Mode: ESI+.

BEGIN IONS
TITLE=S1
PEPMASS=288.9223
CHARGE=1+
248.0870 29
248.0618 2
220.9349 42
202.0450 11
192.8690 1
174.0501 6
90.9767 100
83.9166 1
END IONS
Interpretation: Likely inorganic or metal-containing ion. It comes off at 2.9 min.

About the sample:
MS platform: Q Exactive
Material: synthetic conjugated bile acid mixture (bile acids CA, CDCA, DCA, HDCA, UDCA, aMCA, bMCA, gMCA with amino acids)
Method: Q Exactive, positive mode LC-MS/MS
Run type: standard
Project: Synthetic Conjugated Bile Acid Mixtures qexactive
Keywords: bile acids, synthesis, standards
Repository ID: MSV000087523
